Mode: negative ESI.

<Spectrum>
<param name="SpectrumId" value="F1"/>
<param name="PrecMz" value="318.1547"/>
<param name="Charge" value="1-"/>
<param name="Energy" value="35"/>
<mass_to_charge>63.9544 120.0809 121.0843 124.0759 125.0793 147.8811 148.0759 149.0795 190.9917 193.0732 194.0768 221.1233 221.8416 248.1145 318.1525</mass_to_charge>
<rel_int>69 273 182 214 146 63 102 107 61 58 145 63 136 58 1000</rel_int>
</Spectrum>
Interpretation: Best ion formula, uncertain: C17H21N2O4-. The selected precursor is its M+1 isotope peak. Retention time: 517 s.

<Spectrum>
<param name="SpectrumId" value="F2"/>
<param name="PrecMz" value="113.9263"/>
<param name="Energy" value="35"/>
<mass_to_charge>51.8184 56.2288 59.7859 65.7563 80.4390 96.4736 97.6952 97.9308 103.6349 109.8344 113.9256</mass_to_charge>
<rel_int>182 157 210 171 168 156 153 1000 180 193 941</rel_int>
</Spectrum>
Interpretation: Reads as inorganic or metal-containing ion. This scan alone may not settle the call. Retention time: 517 s.

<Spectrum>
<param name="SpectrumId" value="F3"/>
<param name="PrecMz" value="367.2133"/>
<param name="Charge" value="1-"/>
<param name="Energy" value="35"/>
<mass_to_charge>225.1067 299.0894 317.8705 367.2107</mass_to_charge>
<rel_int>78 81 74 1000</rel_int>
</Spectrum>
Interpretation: Best ion formula, uncertain: C20H31O6-. Another ion of the same compound would help confirm this. Retention time: 522 s.

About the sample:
Sample origin: Homo sapiens
MS platform: Thermo Fusion Tribrid Orbitrap
Sample metadata: treatment: before FMT-AID; clinical group: ulcerative colitis; material: colon biopsy; sample source: Biopsy; chromatography: Reversed phase; ACQUITY UPLC CSH C18 (100 x 1 mm, 1.7 um); factor: Pre-FMT
Dataset: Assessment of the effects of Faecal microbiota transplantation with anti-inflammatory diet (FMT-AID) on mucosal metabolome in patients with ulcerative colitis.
